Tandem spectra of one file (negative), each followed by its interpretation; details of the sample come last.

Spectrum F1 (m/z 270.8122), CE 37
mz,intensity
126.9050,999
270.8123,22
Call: Reads as inorganic or metal-containing ion. (p = 0.65). RT 26.2 min.

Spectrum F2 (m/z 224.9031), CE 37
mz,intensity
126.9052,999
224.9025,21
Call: Reads as inorganic or metal-containing ion. (p = 0.65). RT 26.3 min.

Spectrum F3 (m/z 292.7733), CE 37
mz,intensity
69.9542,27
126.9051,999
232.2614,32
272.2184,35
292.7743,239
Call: Reads as inorganic or metal-containing ion. (p = 0.65). RT 26.3 min.

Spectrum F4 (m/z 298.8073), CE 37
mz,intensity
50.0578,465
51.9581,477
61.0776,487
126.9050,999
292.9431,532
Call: Reads as inorganic or metal-containing ion. (p = 0.65). RT 26.3 min.

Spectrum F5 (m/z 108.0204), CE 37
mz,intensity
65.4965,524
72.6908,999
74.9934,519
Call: The ion is C4H2N3O-. This scan alone may not settle the call. Much of the strong signal is not assigned to this ion. RT 26.3 min.

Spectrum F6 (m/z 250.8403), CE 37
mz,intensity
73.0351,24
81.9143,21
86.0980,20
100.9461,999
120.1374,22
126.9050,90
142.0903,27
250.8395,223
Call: Reads as inorganic or metal-containing ion. (p = 0.65). RT 26.3 min.

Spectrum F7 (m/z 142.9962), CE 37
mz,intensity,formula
75.0086,999,C2H3O3- (loss of CHNaO2)
86.1723,121,
97.4307,108,
103.7017,101,
116.0256,149,
120.4210,100,
138.6394,123,
Call: Tentative composition C3H4NaO5-. This ion alone may not settle the call. (p = 0.88). RT 26.4 min.

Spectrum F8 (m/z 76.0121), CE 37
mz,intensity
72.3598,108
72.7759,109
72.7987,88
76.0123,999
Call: The ion is C2H3O3-. What was isolated is the M+1 isotope of that ion. RT 26.4 min.

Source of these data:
Species: Mus musculus
Acquired on: Thermo Q Exactive Plus Orbitrap
Study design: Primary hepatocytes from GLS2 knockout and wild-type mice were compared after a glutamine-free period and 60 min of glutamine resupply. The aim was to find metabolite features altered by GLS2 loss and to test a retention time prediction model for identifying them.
Run details: treatment: 5 mM glutamine resupply after glutamine-free medium; material: primary hepatocytes; time: 60 min after glutamine; genotype: GLS2 knockout; chromatography: Other; HILICpak VT50 2D column (150 mm x 2.0 mm, 5 µm particle size, Shodex, Japan)
Dataset: GLS2KO vs WT mouse hepatocytes
